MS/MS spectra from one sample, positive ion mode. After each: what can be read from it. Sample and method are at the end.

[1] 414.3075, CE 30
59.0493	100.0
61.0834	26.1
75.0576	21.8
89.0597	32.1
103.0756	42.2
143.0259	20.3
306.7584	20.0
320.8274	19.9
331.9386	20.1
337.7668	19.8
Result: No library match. No formula scored well. Small ions: 103.0756 C5H11O2+, 89.0597 C4H9O2+, 59.0493 C3H7O+. Eluted at 4.6 min.

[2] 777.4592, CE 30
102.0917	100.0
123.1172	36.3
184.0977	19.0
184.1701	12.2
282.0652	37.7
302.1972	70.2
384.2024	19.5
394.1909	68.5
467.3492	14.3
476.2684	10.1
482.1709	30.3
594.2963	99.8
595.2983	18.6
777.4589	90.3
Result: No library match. No formula scored well. Small ions: 123.1172 C9H15+, 102.0917 C5H12NO+. Eluted at 4.6 min.

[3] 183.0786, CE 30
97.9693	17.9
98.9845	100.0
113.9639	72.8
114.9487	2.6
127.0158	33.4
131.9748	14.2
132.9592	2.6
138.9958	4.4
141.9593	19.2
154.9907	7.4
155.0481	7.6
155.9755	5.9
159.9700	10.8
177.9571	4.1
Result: Best ion formula, uncertain: C6H16O4P+. This scan alone may not settle the call. The spectrum may be mixed. Eluted at 4.6 min.

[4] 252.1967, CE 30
58.0769	21.3
75.9113	20.7
100.0761	81.2 [C5H10NO+]
112.0760	100.0 [C6H10NO+]
135.1177	45.5 [C10H15+]
155.9748	48.0
193.0853	28.6
252.1980	23.7 [C15H26NO2+ precursor]
Result: Best ion formula, uncertain: C15H26NO2+. Eluted at 4.6 min.

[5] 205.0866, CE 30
66.9235	15.1
112.0400	14.4
143.1203	14.3
149.0240	100.0 [C8H5O3+ (loss of C4H8)]
177.0771	16.6
188.7783	15.3
Result: Best ion formula, uncertain: C12H13O3+. Eluted at 4.6 min.
Possible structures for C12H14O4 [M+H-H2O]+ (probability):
- 0.12 Monobutyl phthalate, CCCCOC(=O)c1ccccc1C(=O)O
- 0.88 not listed

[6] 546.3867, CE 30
59.0494	55.9 [C3H7O+]
87.1043	14.2
89.0599	100.0 [C4H9O2+]
103.0757	44.6 [C5H11O2+]
133.0862	36.7 [C6H13O3+]
237.1733	16.7 [C14H23NO2+•]
340.0205	17.7
Result: Best ion formula, uncertain: C25H56NO11+. Eluted at 4.6 min.
Possible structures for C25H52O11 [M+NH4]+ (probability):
- 0.24 CCCCOCCOCCOCCOCCOCCOCCOCCOCCOCCOCCOC
- 0.76 not listed

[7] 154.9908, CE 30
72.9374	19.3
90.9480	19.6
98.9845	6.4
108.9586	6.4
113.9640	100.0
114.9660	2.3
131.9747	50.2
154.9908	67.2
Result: Likely inorganic or metal-containing ion. Eluted at 4.6 min.

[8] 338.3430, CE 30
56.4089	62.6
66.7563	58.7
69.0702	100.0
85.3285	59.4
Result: Ion formula C22H44NO+; adduct and structure open. This scan alone may not settle the call. Much of the strong signal is not assigned to this ion. Eluted at 4.6 min.

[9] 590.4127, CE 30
89.0600	100.0 [C4H9O2+]
103.0757	31.1 [C5H11O2+]
133.0868	37.9 [C6H13O3+]
147.1021	31.2 [C7H15O3+]
238.2501	13.1
374.1061	13.5
433.8765	14.9
536.1878	16.6
Result: C27H60NO12+; most likely C27H56O12 as [M+NH4]+. No structure assigned. Eluted at 4.6 min.

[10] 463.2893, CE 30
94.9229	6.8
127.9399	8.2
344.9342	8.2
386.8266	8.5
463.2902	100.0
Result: Ion formula C21H44NaO9+; adduct and structure open. This ion alone may not settle the call. Eluted at 4.6 min.

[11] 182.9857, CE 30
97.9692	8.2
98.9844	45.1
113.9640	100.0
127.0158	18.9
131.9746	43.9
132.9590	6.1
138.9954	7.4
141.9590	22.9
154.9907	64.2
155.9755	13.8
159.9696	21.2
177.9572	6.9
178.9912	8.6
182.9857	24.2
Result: Likely inorganic or metal-containing ion. Eluted at 4.6 min.

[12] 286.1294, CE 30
55.9040	3.5
102.0915	6.6 [C5H12NO+]
136.0402	3.5
150.0196	16.0 [C7H4NO3+]
154.0505	7.4 [C7H8NO3+]
168.0296	100.0 [C7H6NO4+]
169.0334	7.4
196.0613	56.8 [C9H10NO4+ (loss of C4H10O2)]
208.0626	4.7
226.0702	3.6
Result: C13H20NO6+; most likely C13H19NO6 as [M+H]+. No structure assigned. Eluted at 4.6 min.

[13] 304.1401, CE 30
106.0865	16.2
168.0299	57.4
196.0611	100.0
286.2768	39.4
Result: Ion formula C13H22NO7+; adduct and structure open. This ion alone may not settle the call. Much of the strong signal is not assigned to this ion. Eluted at 4.6 min.

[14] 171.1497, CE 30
46.0653	100.0 [C2H8N+]
55.0544	5.7 [C4H7+]
69.0702	4.2 [C5H9+]
72.0446	63.9 [C3H6NO+ (loss of C6H13N)]
83.0858	17.1 [C6H11+ (*C1CCCCC1)]
89.0712	91.0 [C3H9N2O+ (loss of C6H10)]
92.0500	3.5
107.9508	4.7
109.1017	5.0 [C8H13+ (loss of CH6N2O)]
113.9641	3.5
125.9613	5.5
130.9669	14.5
148.9772	30.4
171.1497	89.8 [C9H19N2O+ precursor]
Result: [M+H]+ of C9H18N2O, probably 3-Cyclohexyl-1,1-dimethylurea, CN(C)C(=O)NC1CCCCC1. Eluted at 4.7 min.
Possible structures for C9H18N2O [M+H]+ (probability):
- 0.89 3-Cyclohexyl-1,1-dimethylurea, CN(C)C(=O)NC1CCCCC1
- 0.11 not listed

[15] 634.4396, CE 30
73.0288	10.8 [C3H5O2+]
87.0443	15.2 [C4H7O2+]
89.0598	100.0 [C4H9O2+]
103.0756	22.4 [C5H11O2+]
133.0863	46.1 [C6H13O3+]
147.1022	20.3 [C7H15O3+]
347.2790	10.7
350.3875	12.0
371.9179	11.0
546.4367	11.3
Result: C29H64NO13+; most likely C29H60O13 as [M+NH4]+. No structure assigned. Eluted at 4.7 min.
Possible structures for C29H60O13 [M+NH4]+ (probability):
- 0.13 CCCCOCCOCCOCCOCCOCCOCCOCCOCCOCCOCCOCCOCCOC
- 0.87 not listed

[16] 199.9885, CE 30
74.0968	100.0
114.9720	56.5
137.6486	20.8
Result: Likely iron adduct ion: FeC5H8N2O3+. This scan alone may not settle the call. Eluted at 4.7 min.

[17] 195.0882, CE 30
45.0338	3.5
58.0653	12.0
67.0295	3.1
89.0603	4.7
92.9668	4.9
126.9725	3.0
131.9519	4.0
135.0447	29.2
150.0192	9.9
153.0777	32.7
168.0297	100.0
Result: Best ion formula, uncertain: C8H11N4O2+. Eluted at 4.7 min.

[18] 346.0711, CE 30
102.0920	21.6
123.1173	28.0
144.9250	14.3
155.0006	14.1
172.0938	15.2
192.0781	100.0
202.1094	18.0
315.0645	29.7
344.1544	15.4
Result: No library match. No formula scored well. Small ions: 123.1173 C9H15+, 102.0920 C5H12NO+. Eluted at 4.7 min.

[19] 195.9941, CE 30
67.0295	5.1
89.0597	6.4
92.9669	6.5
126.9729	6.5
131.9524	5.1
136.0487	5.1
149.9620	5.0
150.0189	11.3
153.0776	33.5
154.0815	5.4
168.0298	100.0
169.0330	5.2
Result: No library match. No formula scored well. The spectrum may be mixed. Eluted at 4.7 min.

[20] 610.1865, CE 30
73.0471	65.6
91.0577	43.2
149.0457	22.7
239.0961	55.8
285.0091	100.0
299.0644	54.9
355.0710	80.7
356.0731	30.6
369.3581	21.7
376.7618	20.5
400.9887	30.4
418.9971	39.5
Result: Likely siloxane background ion. Eluted at 4.7 min.

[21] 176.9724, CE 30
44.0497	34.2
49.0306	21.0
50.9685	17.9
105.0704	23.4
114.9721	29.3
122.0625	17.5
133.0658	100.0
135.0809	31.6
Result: Likely inorganic or metal-containing ion. This scan alone may not settle the call. Eluted at 4.7 min.

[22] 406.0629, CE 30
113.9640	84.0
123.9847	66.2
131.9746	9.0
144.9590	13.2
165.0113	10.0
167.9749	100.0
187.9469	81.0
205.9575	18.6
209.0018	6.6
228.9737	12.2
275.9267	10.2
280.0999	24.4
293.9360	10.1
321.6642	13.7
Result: Likely inorganic or metal-containing ion. Eluted at 4.7 min.

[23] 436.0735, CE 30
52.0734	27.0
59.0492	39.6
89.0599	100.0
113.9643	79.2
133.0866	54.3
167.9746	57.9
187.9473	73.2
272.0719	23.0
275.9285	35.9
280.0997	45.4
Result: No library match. No formula scored well. Small ions: 133.0866 C6H13O3+, 89.0599 C4H9O2+, 59.0492 C3H7O+. The spectrum may be mixed. Eluted at 4.7 min.

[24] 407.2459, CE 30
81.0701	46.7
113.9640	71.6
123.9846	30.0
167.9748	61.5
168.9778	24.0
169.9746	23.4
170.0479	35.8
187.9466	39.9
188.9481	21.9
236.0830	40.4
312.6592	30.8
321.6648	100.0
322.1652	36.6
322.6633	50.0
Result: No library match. No formula scored well. Small ions: 81.0701 C6H9+. The spectrum may be mixed. Eluted at 4.7 min.

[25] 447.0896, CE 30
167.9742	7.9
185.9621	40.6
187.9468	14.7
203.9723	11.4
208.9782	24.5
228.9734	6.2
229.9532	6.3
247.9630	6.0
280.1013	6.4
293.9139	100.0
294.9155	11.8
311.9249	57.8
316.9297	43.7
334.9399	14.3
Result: Likely inorganic or metal-containing ion. Eluted at 4.7 min.

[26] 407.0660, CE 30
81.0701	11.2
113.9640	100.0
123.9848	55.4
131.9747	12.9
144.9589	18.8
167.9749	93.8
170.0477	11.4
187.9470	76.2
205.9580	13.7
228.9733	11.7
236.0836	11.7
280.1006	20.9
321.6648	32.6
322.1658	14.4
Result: Likely inorganic or metal-containing ion. The spectrum may be mixed. Eluted at 4.7 min.

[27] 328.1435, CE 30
57.0701	68.4 [C4H9+]
71.0857	74.4 [C5H11+]
84.1040	33.5
89.0603	35.5 [C4H9O2+]
99.0086	58.1 [C4H3O3+]
103.0787	40.7
180.9809	100.0
198.9924	54.4
Result: C12H26NO7S+; most likely C12H22O7S as [M+NH4]+. No structure assigned. Eluted at 4.7 min.
Possible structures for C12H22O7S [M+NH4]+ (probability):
- 0.27 4-(2-ethylhexoxy)-4-oxo-2-sulfobutanoic acid, CCCCC(CC)COC(=O)CC(C(=O)O)S(=O)(=O)O
- 0.15 4-(2-ethylhexoxy)-4-oxo-3-sulfobutanoic acid, CCCCC(CC)COC(=O)C(CC(=O)O)S(=O)(=O)O
- 0.05 4-octoxy-4-oxo-3-sulfobutanoic acid, CCCCCCCCOC(=O)C(CC(=O)O)S(=O)(=O)O
- 0.04 4-octoxy-4-oxo-2-sulfobutanoic acid, CCCCCCCCOC(=O)CC(C(=O)O)S(=O)(=O)O
- 0.49 not listed

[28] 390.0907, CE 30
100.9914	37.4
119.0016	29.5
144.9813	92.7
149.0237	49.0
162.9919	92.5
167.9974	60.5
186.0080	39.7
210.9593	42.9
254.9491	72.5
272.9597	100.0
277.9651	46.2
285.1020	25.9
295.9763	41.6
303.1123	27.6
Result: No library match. No formula scored well. Eluted at 4.7 min.

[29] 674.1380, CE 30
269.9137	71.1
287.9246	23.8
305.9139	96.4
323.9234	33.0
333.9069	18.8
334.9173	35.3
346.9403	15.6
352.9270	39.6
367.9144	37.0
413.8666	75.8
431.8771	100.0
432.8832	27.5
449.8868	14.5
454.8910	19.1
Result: Likely inorganic or metal-containing ion. Eluted at 4.7 min.

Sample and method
Instrument: Thermo Orbitrap Exploris 120
Material: sterilized milk culture
Strain: isolate FR1
Group: thermophile
Treatment: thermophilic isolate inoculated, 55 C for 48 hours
Method: positive ion mode
Sample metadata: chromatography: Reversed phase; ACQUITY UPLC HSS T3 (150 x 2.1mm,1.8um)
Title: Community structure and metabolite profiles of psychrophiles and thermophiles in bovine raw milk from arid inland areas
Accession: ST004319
